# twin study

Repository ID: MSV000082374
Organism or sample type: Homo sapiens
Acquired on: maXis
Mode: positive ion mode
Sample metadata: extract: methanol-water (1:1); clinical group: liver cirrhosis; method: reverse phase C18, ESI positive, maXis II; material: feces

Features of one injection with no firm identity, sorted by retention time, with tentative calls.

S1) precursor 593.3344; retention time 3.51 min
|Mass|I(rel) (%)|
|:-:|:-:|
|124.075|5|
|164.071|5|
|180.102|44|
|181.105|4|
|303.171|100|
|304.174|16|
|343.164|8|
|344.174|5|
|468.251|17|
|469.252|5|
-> Tentatively Urobilinogen, CCC1=C(C)C(Cc2[nH]c(Cc3[nH]c(CC4NC(=O)C(C)=C4CC)c(C)c3CCC(=O)O)c(CCC(=O)O)c2C)NC1=O (C33H44N4O6, [M+H]+). Class: Tetrapyrroles and derivatives.
Possible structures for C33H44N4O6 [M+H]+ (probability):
- Urobilinogen, CCC1=C(C)C(Cc2[nH]c(Cc3[nH]c(CC4NC(=O)C(C)=C4CC)c(C)c3CCC(=O)O)c(CCC(=O)O)c2C)NC1=O (69%)
- CCC1=C(C)C(Cc2[nH]c(Cc3[nH]c(CC4NC(=O)C(CC)=C4C)c(C)c3CCC(=O)O)c(CCC(=O)O)c2C)NC1=O (6%)
- other (25%)

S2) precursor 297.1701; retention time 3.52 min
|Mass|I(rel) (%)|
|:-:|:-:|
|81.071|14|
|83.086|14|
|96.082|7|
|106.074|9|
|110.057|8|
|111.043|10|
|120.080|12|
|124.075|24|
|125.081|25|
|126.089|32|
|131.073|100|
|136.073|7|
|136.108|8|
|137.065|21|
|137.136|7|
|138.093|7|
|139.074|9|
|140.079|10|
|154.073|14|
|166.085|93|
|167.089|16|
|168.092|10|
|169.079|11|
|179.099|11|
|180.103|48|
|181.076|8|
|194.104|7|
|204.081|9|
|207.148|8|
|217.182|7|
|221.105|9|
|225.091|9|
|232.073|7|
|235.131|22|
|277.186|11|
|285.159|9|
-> Fragments with one fitting formula: 120.080 C8H10N+, 83.086 C6H11+. No formula scored well. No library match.

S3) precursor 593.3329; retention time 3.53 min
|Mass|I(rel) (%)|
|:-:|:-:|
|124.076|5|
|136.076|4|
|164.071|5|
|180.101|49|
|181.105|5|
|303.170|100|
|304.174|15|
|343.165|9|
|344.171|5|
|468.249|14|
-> Tentatively Urobilinogen, CCC1=C(C)C(Cc2[nH]c(Cc3[nH]c(CC4NC(=O)C(C)=C4CC)c(C)c3CCC(=O)O)c(CCC(=O)O)c2C)NC1=O (C33H44N4O6, [M+H]+).
Possible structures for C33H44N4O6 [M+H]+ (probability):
- Urobilinogen, CCC1=C(C)C(Cc2[nH]c(Cc3[nH]c(CC4NC(=O)C(C)=C4CC)c(C)c3CCC(=O)O)c(CCC(=O)O)c2C)NC1=O (69%)
- CCC1=C(C)C(Cc2[nH]c(Cc3[nH]c(CC4NC(=O)C(CC)=C4C)c(C)c3CCC(=O)O)c(CCC(=O)O)c2C)NC1=O (6%)
- other (25%)

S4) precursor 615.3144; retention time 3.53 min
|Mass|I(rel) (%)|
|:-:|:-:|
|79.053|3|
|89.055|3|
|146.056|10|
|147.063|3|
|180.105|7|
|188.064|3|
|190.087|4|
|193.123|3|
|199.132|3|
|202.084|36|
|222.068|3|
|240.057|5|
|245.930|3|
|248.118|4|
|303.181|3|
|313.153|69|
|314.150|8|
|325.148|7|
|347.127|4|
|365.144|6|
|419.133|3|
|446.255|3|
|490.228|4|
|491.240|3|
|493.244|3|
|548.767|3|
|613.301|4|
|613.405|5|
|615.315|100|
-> Ion C33H44N4NaO6+, likely [M+Na]+ of C33H44N4O6; structure open. Class: Tetrapyrroles and derivatives.
Possible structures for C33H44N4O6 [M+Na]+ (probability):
- Urobilinogen, CCC1=C(C)C(Cc2[nH]c(Cc3[nH]c(CC4NC(=O)C(C)=C4CC)c(C)c3CCC(=O)O)c(CCC(=O)O)c2C)NC1=O (46%)
- CCC1=C(C)C(Cc2[nH]c(Cc3[nH]c(CC4NC(=O)C(CC)=C4C)c(C)c3CCC(=O)O)c(CCC(=O)O)c2C)NC1=O (6%)
- other (48%)

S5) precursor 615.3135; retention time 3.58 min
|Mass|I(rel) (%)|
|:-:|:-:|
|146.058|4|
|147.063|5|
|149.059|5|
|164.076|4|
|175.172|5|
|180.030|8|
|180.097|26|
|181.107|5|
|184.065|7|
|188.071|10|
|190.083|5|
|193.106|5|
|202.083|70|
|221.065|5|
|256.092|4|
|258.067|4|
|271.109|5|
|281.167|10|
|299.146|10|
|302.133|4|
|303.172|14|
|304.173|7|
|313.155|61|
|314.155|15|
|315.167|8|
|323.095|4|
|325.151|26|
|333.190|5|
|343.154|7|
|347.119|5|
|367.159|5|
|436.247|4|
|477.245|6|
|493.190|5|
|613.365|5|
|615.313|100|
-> Main product ions: 202.083 C10H13NNaO2+, 188.071 C11H10NO2+, 180.097 C5H14N3O4+, 147.063 C5H8N4Na+. Tentative composition C33H44N4NaO6+. Class: Tetrapyrroles and derivatives.
Possible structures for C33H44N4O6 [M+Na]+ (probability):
- Urobilinogen, CCC1=C(C)C(Cc2[nH]c(Cc3[nH]c(CC4NC(=O)C(C)=C4CC)c(C)c3CCC(=O)O)c(CCC(=O)O)c2C)NC1=O (46%)
- CCC1=C(C)C(Cc2[nH]c(Cc3[nH]c(CC4NC(=O)C(CC)=C4C)c(C)c3CCC(=O)O)c(CCC(=O)O)c2C)NC1=O (3%)
- other (51%)

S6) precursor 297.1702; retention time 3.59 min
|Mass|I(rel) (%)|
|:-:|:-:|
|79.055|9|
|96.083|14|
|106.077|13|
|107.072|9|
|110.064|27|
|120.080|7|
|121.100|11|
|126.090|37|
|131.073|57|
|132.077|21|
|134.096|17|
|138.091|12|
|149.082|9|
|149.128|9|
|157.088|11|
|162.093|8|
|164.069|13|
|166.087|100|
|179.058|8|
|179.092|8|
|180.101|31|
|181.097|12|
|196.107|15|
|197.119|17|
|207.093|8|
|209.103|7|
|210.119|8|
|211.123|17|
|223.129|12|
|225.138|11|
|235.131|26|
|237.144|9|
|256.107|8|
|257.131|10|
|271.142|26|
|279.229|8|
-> Tentative composition C16H25O5+. The call may need more than this one scan. Some main peaks are unassigned, so the spectrum may be mixed.

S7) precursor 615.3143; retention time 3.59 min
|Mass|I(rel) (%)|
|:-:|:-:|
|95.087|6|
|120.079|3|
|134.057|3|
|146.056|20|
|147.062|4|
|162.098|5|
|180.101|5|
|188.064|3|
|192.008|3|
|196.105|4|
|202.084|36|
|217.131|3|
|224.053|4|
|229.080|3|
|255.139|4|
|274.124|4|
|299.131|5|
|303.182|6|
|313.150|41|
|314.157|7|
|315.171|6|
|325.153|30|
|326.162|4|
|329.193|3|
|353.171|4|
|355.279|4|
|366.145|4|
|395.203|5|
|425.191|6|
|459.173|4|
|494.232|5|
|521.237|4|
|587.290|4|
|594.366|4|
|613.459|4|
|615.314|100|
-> Ion C33H44N4NaO6+, likely [M+Na]+ of C33H44N4O6; structure open.
Possible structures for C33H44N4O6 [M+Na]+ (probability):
- Urobilinogen, CCC1=C(C)C(Cc2[nH]c(Cc3[nH]c(CC4NC(=O)C(C)=C4CC)c(C)c3CCC(=O)O)c(CCC(=O)O)c2C)NC1=O (46%)
- CCC1=C(C)C(Cc2[nH]c(Cc3[nH]c(CC4NC(=O)C(CC)=C4C)c(C)c3CCC(=O)O)c(CCC(=O)O)c2C)NC1=O (6%)
- CCC=C(C)C(=CC1NC(Cc2[nH]c(C=C3NC(=O)C(C)=C3CC)c(C)c2CCC(=O)O)=C(CCC(=O)O)C1C)NC=O (5%)
- other (43%)

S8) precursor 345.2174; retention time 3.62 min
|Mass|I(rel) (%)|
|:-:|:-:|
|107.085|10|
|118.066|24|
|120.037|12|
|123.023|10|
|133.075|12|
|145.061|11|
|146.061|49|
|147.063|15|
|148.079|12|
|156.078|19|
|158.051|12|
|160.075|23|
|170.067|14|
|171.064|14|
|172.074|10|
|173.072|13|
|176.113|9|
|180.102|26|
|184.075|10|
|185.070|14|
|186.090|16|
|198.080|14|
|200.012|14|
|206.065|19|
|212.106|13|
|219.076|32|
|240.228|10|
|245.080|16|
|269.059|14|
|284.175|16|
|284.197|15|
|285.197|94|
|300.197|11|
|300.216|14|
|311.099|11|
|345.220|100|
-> Losses from the precursor: C2H4O2 to 285.197. Fragments with one fitting formula: 133.075 C8H9N2+, 118.066 C8H8N+, 107.085 C8H11+. No formula scored well. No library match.

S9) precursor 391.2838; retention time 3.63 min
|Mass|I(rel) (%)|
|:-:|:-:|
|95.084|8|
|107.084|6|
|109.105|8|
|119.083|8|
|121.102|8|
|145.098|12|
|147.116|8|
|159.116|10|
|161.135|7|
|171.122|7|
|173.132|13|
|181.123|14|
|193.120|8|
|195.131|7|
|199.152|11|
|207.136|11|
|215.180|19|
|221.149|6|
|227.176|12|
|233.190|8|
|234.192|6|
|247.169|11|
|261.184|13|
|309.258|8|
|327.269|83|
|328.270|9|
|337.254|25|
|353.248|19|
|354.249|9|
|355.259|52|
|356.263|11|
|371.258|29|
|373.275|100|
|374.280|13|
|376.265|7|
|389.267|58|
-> Fragments: 373.275 C24H37O3+, 337.254 C24H33O+, 181.123 C11H17O2+. Tentatively 12-Ketolithocholic acid, CC(CCC(=O)O)C1CCC2C3CCC4CC(O)CCC4(C)C3CC(=O)C12C or a related isomer (C24H38O4, [M+H]+).

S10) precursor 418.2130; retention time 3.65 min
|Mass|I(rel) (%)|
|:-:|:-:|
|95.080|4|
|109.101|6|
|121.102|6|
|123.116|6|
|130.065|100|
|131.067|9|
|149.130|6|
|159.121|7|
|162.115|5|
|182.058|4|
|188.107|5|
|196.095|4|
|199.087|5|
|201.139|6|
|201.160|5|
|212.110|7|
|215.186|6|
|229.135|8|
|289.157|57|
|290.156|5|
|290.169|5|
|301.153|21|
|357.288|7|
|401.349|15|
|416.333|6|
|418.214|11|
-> Tentative composition C25H28N3O3+.
Possible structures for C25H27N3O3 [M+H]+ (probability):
- OC1CCC(Cc2cc(-c3ccccc3)on2)OC1CNCc1c[nH]c2ccccc12 (43%)
- other (57%)

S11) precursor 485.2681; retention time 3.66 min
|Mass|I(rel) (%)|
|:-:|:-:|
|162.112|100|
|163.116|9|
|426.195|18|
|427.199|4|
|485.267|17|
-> Losses from the precursor: C3H9N to 426.195. Fragments with one fitting formula: 162.112 C7H16NO3+. Formula candidates: C24H41N2O6S+, score 0.13. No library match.

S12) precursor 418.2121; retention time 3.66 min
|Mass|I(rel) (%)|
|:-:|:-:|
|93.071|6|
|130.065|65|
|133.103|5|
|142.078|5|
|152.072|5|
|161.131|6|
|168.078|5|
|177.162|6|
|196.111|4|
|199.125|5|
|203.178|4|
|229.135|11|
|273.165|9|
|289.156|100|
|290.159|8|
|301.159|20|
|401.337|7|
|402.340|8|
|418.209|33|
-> Fragment formulas: 301.159 C22H21O+, 130.065 C9H8N+. Ion C25H28N3O3+, likely [M+H]+ of C25H27N3O3; structure open.

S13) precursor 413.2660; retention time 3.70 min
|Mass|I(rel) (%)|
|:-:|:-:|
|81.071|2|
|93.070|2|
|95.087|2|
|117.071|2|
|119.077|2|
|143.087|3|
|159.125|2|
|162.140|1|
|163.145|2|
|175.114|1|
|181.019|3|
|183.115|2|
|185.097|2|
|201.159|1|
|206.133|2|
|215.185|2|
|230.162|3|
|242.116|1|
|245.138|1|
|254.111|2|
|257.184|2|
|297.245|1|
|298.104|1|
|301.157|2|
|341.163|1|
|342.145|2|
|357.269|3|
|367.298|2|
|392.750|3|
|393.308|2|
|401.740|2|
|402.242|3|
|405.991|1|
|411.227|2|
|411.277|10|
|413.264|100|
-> Tentative composition C24H38NaO4+. A better scan would help confirm this.

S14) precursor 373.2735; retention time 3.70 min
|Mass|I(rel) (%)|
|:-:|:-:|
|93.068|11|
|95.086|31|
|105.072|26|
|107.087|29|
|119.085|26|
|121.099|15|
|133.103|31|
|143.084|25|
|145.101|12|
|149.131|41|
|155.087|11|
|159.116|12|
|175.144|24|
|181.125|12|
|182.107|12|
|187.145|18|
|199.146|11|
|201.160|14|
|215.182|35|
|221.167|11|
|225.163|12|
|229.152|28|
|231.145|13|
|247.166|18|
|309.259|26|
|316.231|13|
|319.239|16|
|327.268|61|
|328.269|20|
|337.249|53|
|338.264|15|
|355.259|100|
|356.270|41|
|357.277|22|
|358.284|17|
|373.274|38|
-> Losses from the precursor: CH2O2 to 327.268. Composition C24H37O3+; not identified further. A better scan would help confirm this.

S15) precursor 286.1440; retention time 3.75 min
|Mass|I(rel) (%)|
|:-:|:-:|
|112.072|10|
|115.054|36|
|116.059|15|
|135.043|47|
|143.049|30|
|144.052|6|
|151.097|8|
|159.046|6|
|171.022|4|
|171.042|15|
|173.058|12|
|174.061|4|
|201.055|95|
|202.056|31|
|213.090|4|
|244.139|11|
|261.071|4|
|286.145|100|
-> Formula candidates: C17H20NO3+, score 0.79. If right, neutral C17H19NO3, [M+H]+. Assuming C17H20NO3+: peaks explained: 201.055 C12H9O3+, 143.049 C10H7O+, 135.043 C8H7O2+, 115.054 C9H7+. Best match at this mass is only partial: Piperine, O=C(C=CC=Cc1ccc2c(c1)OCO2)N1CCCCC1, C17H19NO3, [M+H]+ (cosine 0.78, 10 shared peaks).
